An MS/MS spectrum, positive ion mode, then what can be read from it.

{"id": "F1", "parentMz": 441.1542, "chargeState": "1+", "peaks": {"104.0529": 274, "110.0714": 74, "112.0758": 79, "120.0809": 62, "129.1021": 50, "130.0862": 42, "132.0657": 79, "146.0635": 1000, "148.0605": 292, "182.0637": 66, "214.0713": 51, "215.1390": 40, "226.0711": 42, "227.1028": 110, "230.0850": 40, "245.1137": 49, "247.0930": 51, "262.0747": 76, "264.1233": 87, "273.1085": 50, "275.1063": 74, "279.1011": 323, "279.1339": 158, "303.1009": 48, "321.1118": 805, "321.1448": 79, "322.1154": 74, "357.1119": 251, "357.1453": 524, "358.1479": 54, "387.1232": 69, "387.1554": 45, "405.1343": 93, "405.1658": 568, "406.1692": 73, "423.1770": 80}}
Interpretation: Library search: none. No confident formula. Neutral losses: C6H10O5 to 279.1011. Fragments with one fitting formula: 148.0605 C5H10NO4+, 132.0657 C5H10NO3+, 129.1021 C6H13N2O+, 112.0758 C6H10NO+, 110.0714 C5H8N3+. tR 0.6 min.

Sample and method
Species: Lysinibacillus sp. YR326
Mass spectrometer: Q Exactive
Study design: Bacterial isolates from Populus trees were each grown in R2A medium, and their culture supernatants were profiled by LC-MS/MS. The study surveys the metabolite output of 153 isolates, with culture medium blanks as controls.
Material: culture supernatant
Method: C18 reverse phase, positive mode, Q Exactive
Strain: Lysinibacillus sp. YR326
Medium: R2A
Extract: methanol-water (1:1)
Title: Populus trees 153 microbial isolates
